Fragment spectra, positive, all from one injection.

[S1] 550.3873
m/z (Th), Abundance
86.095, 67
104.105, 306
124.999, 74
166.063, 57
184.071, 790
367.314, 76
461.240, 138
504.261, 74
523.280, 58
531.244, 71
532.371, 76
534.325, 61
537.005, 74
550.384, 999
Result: Likely the lipid LPC 20:1 (C28H56NO7P, [M+H]+). Estimated probability 0.75. Observed at 519 s.
Peak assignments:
550.384: precursor
532.371: C28H55NO6P+ loss of H2O
184.071: C5H15NO4P+
166.063: C12H8N+
124.999: C2H6O4P+
104.105: C5H14NO+
86.095: C5H12N+

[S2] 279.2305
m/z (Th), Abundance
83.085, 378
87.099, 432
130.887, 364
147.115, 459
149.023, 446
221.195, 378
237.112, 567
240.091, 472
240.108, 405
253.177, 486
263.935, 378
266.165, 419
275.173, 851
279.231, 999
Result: Ion formula C18H31O2+; adduct and structure open. This scan alone may not settle the call. Much of the strong signal is not assigned to this ion. Observed at 497 s.

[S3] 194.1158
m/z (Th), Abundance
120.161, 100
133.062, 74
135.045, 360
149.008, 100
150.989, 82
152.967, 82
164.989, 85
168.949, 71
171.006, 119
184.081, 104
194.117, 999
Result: Tentative composition C11H16NO2+. This scan alone may not settle the call. Observed at 525 s.

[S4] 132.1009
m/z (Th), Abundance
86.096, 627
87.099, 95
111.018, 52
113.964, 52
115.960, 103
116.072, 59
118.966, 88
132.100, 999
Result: Tentatively Leucine, CC(C)CC(N)C(=O)O or a related isomer (C6H13NO2, [M+H]+). Class: Carboxylic acids and derivatives. This scan alone may not settle the call. Estimated probability 0.52. Observed at 502 s.
Chance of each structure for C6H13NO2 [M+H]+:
Leucine, CC(C)CC(N)C(=O)O 0.52
Isoleucine, CCC(C)C(N)C(=O)O 0.06
not listed 0.42
Peak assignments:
132.100: precursor
86.096: C5H12N+ loss of CH2O2

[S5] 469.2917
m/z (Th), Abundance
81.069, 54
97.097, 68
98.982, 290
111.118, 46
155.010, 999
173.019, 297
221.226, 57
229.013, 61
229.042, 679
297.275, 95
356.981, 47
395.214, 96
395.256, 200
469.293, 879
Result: Likely the lipid LPG O-16:1 (C22H45O8P, [M+H]+). Estimated probability 0.90. Observed at 498 s.
Peak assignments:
469.293: precursor
395.256: C19H40O6P+ loss of C3H6O2
395.214: C18H36O7P+ loss of C4H10O
297.275: C19H37O2+
221.226: C16H29+
173.019: C3H10O6P+
98.982: H4O4P+
81.069: C6H9+

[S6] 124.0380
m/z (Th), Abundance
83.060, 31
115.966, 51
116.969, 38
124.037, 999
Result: Ion formula C6H6NO2+; adduct and structure open. This scan alone may not settle the call. Observed at 509 s.

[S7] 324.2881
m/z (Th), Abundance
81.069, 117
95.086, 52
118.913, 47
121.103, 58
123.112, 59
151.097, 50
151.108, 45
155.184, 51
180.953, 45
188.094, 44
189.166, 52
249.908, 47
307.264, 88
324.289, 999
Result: Tentative composition C20H38NO2+. Observed at 511 s.

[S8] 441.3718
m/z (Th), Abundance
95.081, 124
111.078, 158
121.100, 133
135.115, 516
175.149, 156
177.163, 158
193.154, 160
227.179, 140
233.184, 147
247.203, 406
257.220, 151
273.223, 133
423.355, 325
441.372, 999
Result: Tentative composition C30H49O2+. Estimated probability 0.83. Observed at 493 s.
Chance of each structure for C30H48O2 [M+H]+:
Betulinaldehyde, C=C(C)C1CCC2(C=O)CCC3(C)C(CCC4C5(C)CCC(O)C(C)(C)C5CCC43C)C12 0.07
betulone, C=C(C)C1CCC2(CO)CCC3(C)C(CCC4C5(C)CCC(=O)C(C)(C)C5CCC43C)C12 0.06
C=C(C)C1CCC2(C)C(=O)CC3(C)C(CCC4C5(C)CCC(O)C(C)(C)C5CCC43C)C12 0.06
not listed 0.81
Peak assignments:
441.372: precursor
423.355: C30H47O+ loss of H2O
247.203: C17H27O+
227.179: C17H23+
177.163: C13H21+
135.115: C10H15+
121.100: C9H13+
111.078: C7H11O+

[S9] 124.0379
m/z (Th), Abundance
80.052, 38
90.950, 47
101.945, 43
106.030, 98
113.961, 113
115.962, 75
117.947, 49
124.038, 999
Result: Ion formula C6H6NO2+; adduct and structure open. This scan alone may not settle the call. Observed at 520 s.

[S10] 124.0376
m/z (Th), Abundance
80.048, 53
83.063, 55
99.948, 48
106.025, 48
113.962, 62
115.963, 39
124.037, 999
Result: Ion formula C6H6NO2+; adduct and structure open. This scan alone may not settle the call. Observed at 517 s.

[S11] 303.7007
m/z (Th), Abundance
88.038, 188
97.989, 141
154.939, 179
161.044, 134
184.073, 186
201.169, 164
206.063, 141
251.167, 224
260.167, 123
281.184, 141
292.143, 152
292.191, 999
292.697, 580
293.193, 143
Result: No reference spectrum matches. No formula scored well. Low-mass fragments fit 88.038 C3H6NO2+. Observed at 505 s.

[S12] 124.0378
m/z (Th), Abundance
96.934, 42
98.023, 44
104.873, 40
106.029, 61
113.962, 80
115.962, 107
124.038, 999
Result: Ion formula C6H6NO2+; adduct and structure open. This scan alone may not settle the call. Observed at 518 s.

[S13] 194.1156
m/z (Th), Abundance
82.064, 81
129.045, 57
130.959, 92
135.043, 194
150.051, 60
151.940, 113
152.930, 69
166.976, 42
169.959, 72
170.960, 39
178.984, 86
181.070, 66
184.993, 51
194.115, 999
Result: Ion formula C11H16NO2+; adduct and structure open. This scan alone may not settle the call. Observed at 523 s.

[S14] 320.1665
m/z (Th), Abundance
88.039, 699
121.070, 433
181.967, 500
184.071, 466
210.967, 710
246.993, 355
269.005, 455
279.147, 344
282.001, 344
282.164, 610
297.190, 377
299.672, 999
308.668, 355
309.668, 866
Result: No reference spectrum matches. No formula scored well. Low-mass fragments fit 88.039 C3H6NO2+. Observed at 507 s.

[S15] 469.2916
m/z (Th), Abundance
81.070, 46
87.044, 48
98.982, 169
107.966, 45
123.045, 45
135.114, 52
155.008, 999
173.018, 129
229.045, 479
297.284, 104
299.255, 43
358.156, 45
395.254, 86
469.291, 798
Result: Tentatively the lipid LPG O-16:1 (C22H45O8P, [M+H]+). Estimated probability 0.58. Observed at 501 s.
Peak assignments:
469.291: precursor
395.254: C19H40O6P+ loss of C3H6O2
299.255: C18H35O3+
229.045: C6H14O7P+
173.018: C3H10O6P+
155.008: C3H8O5P+
135.114: C10H15+
98.982: H4O4P+
87.044: C4H7O2+
81.070: C6H9+

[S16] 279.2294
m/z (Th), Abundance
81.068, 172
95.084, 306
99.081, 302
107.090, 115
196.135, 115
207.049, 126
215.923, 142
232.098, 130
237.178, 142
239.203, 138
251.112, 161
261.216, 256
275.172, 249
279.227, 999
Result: Tentative composition C18H31O2+. Observed at 495 s.

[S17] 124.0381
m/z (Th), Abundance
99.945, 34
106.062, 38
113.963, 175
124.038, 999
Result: Tentative composition C6H6NO2+. Observed at 504 s.

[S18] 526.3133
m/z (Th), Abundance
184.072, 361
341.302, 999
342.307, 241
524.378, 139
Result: Tentatively the lipid LPS 18:0 (C24H48NO9P, [M+H]+). Estimated probability 0.52. Observed at 494 s.
Peak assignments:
341.302: C21H41O3+
184.072: C5H15NO4P+

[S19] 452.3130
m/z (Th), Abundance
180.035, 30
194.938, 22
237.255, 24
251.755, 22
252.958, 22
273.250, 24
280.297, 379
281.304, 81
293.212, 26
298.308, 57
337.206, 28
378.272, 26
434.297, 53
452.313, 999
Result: Tentatively the lipid LPE O-17:1 (C22H46NO6P, [M+H]+). This scan alone may not settle the call. Estimated probability 0.69. Observed at 490 s.
Peak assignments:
452.313: precursor
434.297: C22H45NO5P+ loss of H2O
378.272: C19H41NO4P+ loss of C3H6O2
298.308: C19H40NO+
280.297: C19H38N+
237.255: C17H33+

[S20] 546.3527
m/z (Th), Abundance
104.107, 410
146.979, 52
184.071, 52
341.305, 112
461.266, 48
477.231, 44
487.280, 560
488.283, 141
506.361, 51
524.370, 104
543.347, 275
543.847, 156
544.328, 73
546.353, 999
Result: Tentatively the lipid LPC 18:0 (C26H54NO7P, [M+Na]+). Estimated probability 0.52. Observed at 507 s.
Peak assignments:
546.353: precursor
506.361: C26H53NO6P+ loss of HNaO
487.280: C23H45NaO7P+ loss of C3H9N
341.305: C21H41O3+
146.979: C2H5NaO4P+
104.107: C5H14NO+

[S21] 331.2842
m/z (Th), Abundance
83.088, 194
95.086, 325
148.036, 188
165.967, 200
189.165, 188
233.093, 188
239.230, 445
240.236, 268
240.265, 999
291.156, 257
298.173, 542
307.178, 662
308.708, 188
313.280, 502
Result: Tentative composition C19H39O4+. This scan alone may not settle the call. Much of the strong signal is not assigned to this ion. Observed at 492 s.

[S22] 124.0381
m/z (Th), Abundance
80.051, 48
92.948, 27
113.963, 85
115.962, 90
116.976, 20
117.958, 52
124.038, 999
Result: Tentative composition C6H6NO2+. This scan alone may not settle the call. Observed at 512 s.

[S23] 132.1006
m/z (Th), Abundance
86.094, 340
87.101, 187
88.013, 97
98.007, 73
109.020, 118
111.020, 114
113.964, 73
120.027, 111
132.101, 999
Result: Ion formula C6H14NO2+; adduct and structure open. Observed at 504 s.

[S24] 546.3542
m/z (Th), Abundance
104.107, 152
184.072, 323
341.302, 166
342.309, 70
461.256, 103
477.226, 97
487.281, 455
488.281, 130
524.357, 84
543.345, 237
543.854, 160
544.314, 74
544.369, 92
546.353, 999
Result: Tentatively the lipid LPC 18:0 (C26H54NO7P, [M+Na]+). Estimated probability 0.67. Observed at 508 s.
Peak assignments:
546.353: precursor
487.281: C23H45NaO7P+ loss of C3H9N
461.256: C21H43NaO7P+ loss of C5H11N
341.302: C21H41O3+
104.107: C5H14NO+

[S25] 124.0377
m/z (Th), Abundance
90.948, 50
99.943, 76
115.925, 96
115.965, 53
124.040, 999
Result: Tentative composition C6H6NO2+. This scan alone may not settle the call. Observed at 510 s.

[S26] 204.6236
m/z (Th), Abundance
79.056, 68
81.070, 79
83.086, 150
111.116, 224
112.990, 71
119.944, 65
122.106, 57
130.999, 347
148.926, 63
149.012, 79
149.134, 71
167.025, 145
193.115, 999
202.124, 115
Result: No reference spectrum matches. No formula scored well. Observed at 521 s.

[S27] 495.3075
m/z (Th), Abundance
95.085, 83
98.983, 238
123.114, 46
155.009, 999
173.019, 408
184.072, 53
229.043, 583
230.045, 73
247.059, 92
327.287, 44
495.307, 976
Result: Likely the lipid LPG O-18:2 (C24H47O8P, [M+H]+). Estimated probability 0.73. Observed at 516 s.
Peak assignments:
495.307: precursor
327.287: C20H39O3+
229.043: C6H14O7P+
173.019: C3H10O6P+
155.009: C3H8O5P+
98.983: H4O4P+
95.085: C7H11+

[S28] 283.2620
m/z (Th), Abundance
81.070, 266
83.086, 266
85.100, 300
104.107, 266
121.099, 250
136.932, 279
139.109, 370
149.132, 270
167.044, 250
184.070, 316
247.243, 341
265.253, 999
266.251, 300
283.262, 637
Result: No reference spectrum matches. No formula scored well. Low-mass fragments fit 85.100 C6H13+, 83.086 C6H11+, 81.070 C6H9+. Observed at 508 s.

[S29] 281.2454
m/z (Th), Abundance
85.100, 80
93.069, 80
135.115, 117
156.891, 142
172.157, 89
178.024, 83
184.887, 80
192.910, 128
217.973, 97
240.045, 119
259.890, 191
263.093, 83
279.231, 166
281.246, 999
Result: Tentative composition C18H33O2+. This scan alone may not settle the call. Observed at 499 s.

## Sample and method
Source: Mus musculus
Instrument: maXis
Material: feces
Genotype: wild type
Strain: C57Bl/6
Treatment: normal chow diet
Extract: ethanol-water (9:1)
Antibiotics: none
Method: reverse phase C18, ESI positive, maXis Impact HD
Time: 6 months
Study: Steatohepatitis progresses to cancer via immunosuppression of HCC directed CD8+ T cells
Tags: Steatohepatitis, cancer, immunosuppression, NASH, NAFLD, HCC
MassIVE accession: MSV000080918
